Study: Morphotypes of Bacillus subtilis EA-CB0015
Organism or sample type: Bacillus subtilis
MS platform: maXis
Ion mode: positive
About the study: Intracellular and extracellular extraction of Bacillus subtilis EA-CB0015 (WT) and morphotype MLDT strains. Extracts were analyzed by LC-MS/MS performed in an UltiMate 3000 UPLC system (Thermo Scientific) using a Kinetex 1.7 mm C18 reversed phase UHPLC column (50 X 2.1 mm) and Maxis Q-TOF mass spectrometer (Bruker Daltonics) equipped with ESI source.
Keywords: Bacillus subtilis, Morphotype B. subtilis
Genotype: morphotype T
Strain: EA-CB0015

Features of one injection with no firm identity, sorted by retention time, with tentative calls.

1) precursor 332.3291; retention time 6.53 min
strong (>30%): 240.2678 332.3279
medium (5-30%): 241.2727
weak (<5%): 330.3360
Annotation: Tentative formulas, best first: C23H42N+ (score 0.47, explains 44%).

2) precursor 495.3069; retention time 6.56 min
strong (>30%): 155.0132 341.3055 [C21H41O3+ (C3H7O5P lost)]
medium (5-30%): 98.9877 342.3077 343.3229 [C21H43O3+ (C3H5O5P lost)] 211.0306 229.0527 268.2762 95.0866 [C7H11+] 134.9684 97.0976 247.2450
weak (<5%): 326.2559 344.2981 137.0056 193.0002 285.2879 206.1049 341.2395 115.0871 193.0239 256.2656
Annotation: Ion formula probably C24H48O8P+. Likely class: Glycerophospholipids. (p = 0.89)

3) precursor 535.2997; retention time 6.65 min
strong (>30%): 195.0029 [C3H9NaO6P+] 341.3033 [C21H41O3+ (C3H8NaO6P lost)] 176.9930 [C3H7NaO5P+] 535.2995 [C24H49NaO9P+ precursor]
medium (5-30%): 269.0394 443.2515 [C21H41NaO6P+ (C3H8O3 lost)] 342.3033
weak (<5%): 461.2630 [C21H43NaO7P+ (C3H6O2 lost)] 196.0061 381.2970 [C21H42NaO4+ (C3H7O5P lost)] 364.9691 517.2899 308.9413
Annotation: Probably LPG 18:0, C24H49O9P, as [M+Na]+. (p = 0.88)

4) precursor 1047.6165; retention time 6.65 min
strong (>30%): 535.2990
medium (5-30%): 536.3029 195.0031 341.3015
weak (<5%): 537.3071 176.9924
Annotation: Ion formula probably C48H98NaO18P2+. Much of the strong signal is not assigned to this ion.

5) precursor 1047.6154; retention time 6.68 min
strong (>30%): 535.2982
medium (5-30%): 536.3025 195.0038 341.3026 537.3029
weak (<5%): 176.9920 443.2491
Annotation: Ion formula probably C48H98NaO18P2+. Much of the strong signal is not assigned to this ion.

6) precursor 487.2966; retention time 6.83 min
strong (>30%): 375.1709 [C21H28O4P+ (C8H16 lost)] 319.1082 [C17H20O4P+ (C12H24 lost)] 263.0469 [C13H12O4P+]
medium (5-30%): 320.1118 376.1754 264.0472 431.2320 [C25H36O4P+ (C4H8 lost)]
weak (<5%): 313.2735
Annotation: Tentatively CC(C)(C)c1cc2c(c(C(C)(C)C)c1)OP(=O)(O)Oc1c(cc(C(C)(C)C)cc1C(C)(C)C)C2 (C29H43O4P, [M+H]+). (p = 0.58).
Structure candidates for C29H43O4P [M+H]+, most likely first: CC(C)(C)c1cc2c(c(C(C)(C)C)c1)OP(=O)(O)Oc1c(cc(C(C)(C)C)cc1C(C)(C)C)C2 0.58; other 0.42

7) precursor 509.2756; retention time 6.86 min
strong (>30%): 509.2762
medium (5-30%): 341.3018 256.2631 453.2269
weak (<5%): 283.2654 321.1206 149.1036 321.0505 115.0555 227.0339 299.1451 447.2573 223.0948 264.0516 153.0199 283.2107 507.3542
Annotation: Ion formula probably C31H38N2NaO3+. This ion alone may not settle the call.

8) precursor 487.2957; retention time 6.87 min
strong (>30%): 319.1083 [C17H20O4P+ (C12H24 lost)] 375.1709 [C21H28O4P+ (C8H16 lost)] 263.0470 [C13H12O4P+]
medium (5-30%): 376.1740 320.1086 264.0497 431.2312
weak (<5%): 134.1082 133.1028 393.1755 321.1188
Annotation: Tentatively CC(C)(C)c1cc2c(c(C(C)(C)C)c1)OP(=O)(O)Oc1c(cc(C(C)(C)C)cc1C(C)(C)C)C2 (C29H43O4P, [M+H]+). Likely class: Organic phosphoric acids and derivatives. (p = 0.52).
Structure candidates for C29H43O4P [M+H]+, most likely first: CC(C)(C)c1cc2c(c(C(C)(C)C)c1)OP(=O)(O)Oc1c(cc(C(C)(C)C)cc1C(C)(C)C)C2 0.52; CC(C)(C)c1ccc2c(C(C)(C)C)c1Cc1c(C(C)(C)C)ccc(c1C(C)(C)C)OP(=O)(O)O2 0.04; COP1(=O)Oc2c(cc(C(C)(C)C)cc2C(C)(C)C)-c2cc(C(C)(C)C)cc(C(C)(C)C)c2O1 0.04; CC(C)(C)c1cc2c(c(C(C)(C)C)c1)Cc1c(cc(C(C)(C)C)cc1C(C)(C)C)OP(=O)(O)O2 0.04; other 0.36

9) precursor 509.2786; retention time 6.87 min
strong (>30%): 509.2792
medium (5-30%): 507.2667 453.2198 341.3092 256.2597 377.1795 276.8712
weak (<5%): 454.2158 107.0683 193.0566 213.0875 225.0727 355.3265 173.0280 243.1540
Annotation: Composition C29H43NaO4P+; not identified further. This ion alone may not settle the call.

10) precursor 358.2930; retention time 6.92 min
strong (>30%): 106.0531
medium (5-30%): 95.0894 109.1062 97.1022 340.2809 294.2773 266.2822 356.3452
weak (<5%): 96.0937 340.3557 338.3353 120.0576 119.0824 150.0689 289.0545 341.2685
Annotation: Composition C20H40NO4+; not identified further. Much of the strong signal is not assigned to this ion.

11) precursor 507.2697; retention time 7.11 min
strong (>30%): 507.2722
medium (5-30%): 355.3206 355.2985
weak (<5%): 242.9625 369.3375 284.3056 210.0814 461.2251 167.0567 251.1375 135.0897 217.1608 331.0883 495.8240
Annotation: Ion formula probably C29H40NaO6+. This ion alone may not settle the call.

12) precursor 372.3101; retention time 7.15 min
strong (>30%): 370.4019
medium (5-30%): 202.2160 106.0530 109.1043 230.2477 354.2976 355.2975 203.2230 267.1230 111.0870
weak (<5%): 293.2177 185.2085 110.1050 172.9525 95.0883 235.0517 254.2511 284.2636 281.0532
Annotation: Ion formula probably C21H42NO4+. Much of the strong signal is not assigned to this ion.

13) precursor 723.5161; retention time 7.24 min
strong (>30%): 551.5013 721.5080 552.5081
medium (5-30%): 239.2398 553.5135 313.2726 [C19H37O3+] 109.1048 723.5233 [C38H76O10P+ precursor] 240.2380 299.2580 [C18H35O3+] 221.2273 [C16H29+] 195.0059 [C5H8O6P+]
weak (<5%): 96.0934 537.4855 97.1030 165.1588 95.0863 123.1232 211.2028 109.0842 225.2171
Annotation: Ion formula probably C38H76O10P+.

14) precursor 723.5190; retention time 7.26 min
strong (>30%): 551.5013 552.5023
medium (5-30%): 239.2351 721.5193 313.2734 [C19H37O3+] 95.0863 [C7H11+] 553.5031 537.4874 [C34H65O4+ (C4H11O6P lost)] 314.2789 109.1031
weak (<5%): 137.1396 123.1155 394.2859 211.2055 240.2428
Annotation: Ion formula probably C38H76O10P+.

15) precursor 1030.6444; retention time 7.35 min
strong (>30%): 1030.6456 [C51H89N7NaO13+ precursor]
weak (<5%): 707.4257 281.0410 225.0189 594.3433 787.4709 585.3199 708.4183 917.5766 173.0180 938.9221 917.5352 162.0765 139.0735 619.2542 715.4786 1013.7227 240.2423 [C14H30N3+] 442.2946 717.4796 477.1581 566.2368 587.3481 784.3973 443.0876 478.1614 786.4467
Annotation: Ion C51H89N7NaO13+, likely [M+Na]+ of C51H89N7O13; structure open. This scan alone may not settle the call. (p = 0.71).
Structure candidates for C51H89N7O13 [M+Na]+, most likely first: Surfactin A, CC(C)CCCCCCCC1CC(=O)NC(CCC(=O)O)C(=O)NC(CC(C)C)C(=O)NC(CC(C)C)C(=O)NC(C(C)C)C(=O)NC(CC(=O)O)C(=O)NC(CC(C)C)C(=O)NC(CC(C)C)C(=O)O1 0.12; CCC(C)CCCCCCC1CC(=O)NC(CCC(=O)O)C(=O)NC(CC(C)C)C(=O)NC(CC(C)C)C(=O)NC(C(C)C)C(=O)NC(CC(=O)O)C(=O)NC(CC(C)C)C(=O)NC(CC(C)C)C(=O)O1 0.03; other 0.85
